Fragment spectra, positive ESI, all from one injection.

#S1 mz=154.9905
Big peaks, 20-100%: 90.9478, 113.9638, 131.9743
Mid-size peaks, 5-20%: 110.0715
Reads as inorganic or metal-containing ion. Estimated probability 0.80. RT = 1.4 min

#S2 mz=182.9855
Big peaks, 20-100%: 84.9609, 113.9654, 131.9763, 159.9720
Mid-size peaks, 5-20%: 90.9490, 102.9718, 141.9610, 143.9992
Reads as inorganic or metal-containing ion. Estimated probability 0.80. RT = 1.5 min

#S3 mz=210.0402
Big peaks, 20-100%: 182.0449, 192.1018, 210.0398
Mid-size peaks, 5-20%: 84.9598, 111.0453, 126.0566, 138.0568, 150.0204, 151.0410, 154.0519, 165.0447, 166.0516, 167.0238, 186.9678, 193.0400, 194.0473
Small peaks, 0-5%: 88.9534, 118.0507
Neutral losses: CO to 182.0449. Ion formula C9H8NO5+; adduct and structure open. This scan alone may not settle the call. RT = 1.5 min

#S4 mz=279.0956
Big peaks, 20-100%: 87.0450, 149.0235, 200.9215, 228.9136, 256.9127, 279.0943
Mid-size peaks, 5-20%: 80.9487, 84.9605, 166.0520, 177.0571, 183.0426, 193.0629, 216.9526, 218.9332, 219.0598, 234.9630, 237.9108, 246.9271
By mass alone: 87.0450 C4H7O2+. RT = 1.5 min

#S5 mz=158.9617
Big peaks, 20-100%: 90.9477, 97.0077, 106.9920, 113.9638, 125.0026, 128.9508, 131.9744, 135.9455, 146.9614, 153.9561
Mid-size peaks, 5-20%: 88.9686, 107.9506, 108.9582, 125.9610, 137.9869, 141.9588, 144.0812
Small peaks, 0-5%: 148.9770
Reads as inorganic or metal-containing ion. Estimated probability 0.80. RT = 1.4 min

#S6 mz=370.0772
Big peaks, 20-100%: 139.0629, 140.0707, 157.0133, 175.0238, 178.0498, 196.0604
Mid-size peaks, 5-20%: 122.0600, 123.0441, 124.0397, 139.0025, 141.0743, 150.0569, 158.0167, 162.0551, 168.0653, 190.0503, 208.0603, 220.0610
Likely formula C15H15NO10 ([M+H]+, ion C15H16NO10+). This scan alone may not settle the call. Estimated probability 0.83. RT = 1.5 min

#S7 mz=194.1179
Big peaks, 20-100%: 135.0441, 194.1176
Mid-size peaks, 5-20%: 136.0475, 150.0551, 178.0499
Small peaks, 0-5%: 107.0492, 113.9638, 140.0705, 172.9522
Neutral losses: C3H9N to 135.0441. Peaks explained: 150.0551 C8H8NO2+, 135.0441 C8H7O2+. Likely formula C11H15NO2 ([M+H]+, ion C11H16NO2+). Estimated probability 0.73. RT = 1.4 min

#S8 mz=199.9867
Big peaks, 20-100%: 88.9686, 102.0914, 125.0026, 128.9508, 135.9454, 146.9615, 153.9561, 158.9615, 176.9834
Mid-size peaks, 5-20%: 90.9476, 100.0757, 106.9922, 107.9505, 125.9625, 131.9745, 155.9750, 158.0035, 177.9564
Reads as inorganic or metal-containing ion. Estimated probability 0.80. RT = 1.5 min

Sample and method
Source: Zea mays
Instrument: Q-Exactive
Preparation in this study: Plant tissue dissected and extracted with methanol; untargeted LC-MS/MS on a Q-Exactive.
This injection: material: corn plant tissue; extract: methanol; treatment: untreated control
Title: Corn-Bacillus Interaction V
Tags: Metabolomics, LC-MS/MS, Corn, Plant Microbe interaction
